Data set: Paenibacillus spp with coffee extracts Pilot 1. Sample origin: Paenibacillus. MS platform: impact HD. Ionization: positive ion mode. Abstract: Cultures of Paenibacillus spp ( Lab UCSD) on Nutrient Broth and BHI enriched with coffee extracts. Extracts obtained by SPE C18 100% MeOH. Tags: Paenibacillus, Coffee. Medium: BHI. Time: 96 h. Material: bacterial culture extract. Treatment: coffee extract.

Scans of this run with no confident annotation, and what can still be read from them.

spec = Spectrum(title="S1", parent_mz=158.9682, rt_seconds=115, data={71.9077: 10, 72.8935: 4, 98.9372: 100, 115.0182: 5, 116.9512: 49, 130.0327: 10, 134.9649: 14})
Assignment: Reads as inorganic or metal-containing ion. Confidence 0.80.

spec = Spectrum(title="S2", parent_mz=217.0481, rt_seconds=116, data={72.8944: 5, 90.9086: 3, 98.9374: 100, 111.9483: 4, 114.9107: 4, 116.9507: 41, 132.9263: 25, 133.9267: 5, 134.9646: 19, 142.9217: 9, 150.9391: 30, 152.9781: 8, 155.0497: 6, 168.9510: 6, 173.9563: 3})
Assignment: Reads as inorganic or metal-containing ion. Confidence 0.80.

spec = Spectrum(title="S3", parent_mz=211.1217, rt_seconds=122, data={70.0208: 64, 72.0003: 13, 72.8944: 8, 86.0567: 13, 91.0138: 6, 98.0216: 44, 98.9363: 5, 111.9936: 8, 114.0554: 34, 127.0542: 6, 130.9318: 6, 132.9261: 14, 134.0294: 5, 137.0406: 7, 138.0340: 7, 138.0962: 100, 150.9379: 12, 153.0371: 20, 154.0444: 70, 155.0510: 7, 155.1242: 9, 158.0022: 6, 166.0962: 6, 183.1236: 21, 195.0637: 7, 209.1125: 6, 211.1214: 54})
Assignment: Fragments with one fitting formula: 127.0542 C10H7+.

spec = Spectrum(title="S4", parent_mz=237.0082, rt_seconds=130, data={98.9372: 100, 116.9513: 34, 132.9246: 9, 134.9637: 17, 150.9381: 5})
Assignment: Reads as inorganic or metal-containing ion. This scan alone may not settle the call. Confidence 0.78.

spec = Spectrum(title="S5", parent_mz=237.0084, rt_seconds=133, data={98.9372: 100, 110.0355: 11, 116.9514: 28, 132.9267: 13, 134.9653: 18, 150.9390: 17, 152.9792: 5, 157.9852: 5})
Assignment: Reads as inorganic or metal-containing ion. Confidence 0.80.

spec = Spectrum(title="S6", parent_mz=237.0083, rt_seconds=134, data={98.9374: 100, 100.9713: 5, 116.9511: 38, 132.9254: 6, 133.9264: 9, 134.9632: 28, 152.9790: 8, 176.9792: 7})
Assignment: Reads as inorganic or metal-containing ion. Confidence 0.80.

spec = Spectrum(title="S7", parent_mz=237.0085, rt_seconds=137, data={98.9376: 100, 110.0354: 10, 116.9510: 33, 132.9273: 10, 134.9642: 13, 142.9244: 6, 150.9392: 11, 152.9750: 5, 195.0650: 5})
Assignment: Reads as inorganic or metal-containing ion. Confidence 0.80.

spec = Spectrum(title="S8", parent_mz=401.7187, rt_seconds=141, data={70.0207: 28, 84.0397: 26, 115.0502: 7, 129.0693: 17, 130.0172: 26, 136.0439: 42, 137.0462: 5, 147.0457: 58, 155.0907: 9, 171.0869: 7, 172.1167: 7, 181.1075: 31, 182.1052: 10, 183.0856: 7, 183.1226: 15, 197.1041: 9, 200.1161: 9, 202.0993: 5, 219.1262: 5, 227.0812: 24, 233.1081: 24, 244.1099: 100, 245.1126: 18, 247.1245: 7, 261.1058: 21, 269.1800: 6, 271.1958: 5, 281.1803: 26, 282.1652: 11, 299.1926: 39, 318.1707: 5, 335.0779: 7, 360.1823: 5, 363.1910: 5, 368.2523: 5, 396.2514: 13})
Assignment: Fragments with one fitting formula: 171.0869 C6H11N4O2+, 129.0693 C10H9+, 115.0502 C4H7N2O2+.

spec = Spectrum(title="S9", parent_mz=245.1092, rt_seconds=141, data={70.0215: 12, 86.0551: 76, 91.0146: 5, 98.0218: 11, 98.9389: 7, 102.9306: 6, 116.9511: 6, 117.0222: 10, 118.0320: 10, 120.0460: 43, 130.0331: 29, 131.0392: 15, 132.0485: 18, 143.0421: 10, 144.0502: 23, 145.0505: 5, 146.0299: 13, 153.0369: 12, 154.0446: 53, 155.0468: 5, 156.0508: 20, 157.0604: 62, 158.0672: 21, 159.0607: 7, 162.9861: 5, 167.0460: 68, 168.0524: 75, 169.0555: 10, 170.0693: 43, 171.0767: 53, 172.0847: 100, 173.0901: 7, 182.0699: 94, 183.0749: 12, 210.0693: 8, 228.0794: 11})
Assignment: Precursor loses C3H9NO2 to 154.0446.

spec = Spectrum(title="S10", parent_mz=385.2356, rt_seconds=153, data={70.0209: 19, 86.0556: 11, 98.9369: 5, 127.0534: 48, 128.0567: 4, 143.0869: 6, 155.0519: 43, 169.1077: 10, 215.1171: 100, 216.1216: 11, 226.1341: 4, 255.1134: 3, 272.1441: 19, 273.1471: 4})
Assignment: Fragments with one fitting formula: 169.1077 C7H13N4O+, 127.0534 C10H7+.

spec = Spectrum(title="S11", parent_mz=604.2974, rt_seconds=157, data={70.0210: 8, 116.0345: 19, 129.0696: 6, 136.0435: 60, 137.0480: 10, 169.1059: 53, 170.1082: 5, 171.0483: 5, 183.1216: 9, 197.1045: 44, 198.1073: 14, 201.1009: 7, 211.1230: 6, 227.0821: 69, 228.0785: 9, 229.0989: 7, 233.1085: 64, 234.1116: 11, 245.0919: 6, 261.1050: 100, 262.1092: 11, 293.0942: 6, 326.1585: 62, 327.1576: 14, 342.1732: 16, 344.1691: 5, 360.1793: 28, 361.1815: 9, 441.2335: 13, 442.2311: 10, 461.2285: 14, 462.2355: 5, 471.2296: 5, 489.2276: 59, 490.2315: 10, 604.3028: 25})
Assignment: Fragments with one fitting formula: 129.0696 C10H9+, 116.0345 C4H6NO3+.

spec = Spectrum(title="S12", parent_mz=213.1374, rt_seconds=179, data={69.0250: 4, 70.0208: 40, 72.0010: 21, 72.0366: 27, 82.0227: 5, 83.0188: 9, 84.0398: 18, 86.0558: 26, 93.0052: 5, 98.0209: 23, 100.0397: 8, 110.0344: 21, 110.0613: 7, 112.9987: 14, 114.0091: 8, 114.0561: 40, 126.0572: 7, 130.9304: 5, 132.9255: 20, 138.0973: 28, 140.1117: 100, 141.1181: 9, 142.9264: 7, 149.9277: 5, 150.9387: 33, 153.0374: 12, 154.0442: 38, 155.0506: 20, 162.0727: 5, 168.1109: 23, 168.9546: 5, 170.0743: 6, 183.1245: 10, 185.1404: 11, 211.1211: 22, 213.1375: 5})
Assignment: Not annotated.

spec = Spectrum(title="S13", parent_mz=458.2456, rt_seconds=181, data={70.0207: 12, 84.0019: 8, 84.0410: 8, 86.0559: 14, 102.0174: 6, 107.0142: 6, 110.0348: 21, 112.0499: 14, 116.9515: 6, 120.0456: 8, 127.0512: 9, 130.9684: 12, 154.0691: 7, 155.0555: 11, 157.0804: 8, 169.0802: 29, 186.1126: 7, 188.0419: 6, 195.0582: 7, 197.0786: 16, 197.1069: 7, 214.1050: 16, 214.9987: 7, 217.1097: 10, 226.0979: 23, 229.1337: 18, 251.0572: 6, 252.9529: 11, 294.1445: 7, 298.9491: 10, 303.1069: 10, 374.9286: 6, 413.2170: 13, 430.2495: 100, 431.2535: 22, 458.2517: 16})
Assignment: Precursor loses CO to 430.2495. Fragments with one fitting formula: 112.0499 C4H6N3O+, 110.0348 C4H4N3O+.

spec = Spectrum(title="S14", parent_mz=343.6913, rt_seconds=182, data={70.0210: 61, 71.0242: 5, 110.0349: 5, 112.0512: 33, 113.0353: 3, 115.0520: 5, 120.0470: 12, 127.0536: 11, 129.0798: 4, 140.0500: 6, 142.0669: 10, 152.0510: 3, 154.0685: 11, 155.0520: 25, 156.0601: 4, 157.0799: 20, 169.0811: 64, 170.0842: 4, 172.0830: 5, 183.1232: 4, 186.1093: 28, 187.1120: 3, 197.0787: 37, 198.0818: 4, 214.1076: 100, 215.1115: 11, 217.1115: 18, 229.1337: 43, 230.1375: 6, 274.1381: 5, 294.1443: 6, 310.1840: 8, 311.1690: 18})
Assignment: Fragments with one fitting formula: 127.0536 C10H7+, 110.0349 C4H4N3O+.

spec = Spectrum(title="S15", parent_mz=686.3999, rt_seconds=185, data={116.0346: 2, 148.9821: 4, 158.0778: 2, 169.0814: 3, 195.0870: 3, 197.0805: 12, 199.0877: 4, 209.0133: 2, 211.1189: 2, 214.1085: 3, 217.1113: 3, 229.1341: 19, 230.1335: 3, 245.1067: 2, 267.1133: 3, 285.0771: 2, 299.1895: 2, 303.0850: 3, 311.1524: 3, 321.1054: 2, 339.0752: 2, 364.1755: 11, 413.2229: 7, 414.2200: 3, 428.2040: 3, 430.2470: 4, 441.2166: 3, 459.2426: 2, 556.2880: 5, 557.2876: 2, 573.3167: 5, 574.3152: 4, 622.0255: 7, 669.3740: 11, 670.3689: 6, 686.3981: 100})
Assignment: Precursor loses NH3 to 669.3740. Fragments with one fitting formula: 116.0346 C4H6NO3+.

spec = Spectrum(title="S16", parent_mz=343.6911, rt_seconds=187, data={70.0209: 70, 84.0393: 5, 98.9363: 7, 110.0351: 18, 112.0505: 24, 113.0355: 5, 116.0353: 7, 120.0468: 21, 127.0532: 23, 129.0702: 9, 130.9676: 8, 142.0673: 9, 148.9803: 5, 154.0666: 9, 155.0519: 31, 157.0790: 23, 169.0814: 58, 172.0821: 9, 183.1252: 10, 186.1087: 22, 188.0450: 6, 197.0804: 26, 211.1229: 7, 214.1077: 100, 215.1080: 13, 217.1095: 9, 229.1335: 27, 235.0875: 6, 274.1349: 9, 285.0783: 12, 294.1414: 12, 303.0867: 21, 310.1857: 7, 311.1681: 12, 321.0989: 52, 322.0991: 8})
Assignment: Fragments with one fitting formula: 129.0702 C10H9+, 112.0505 C4H6N3O+.
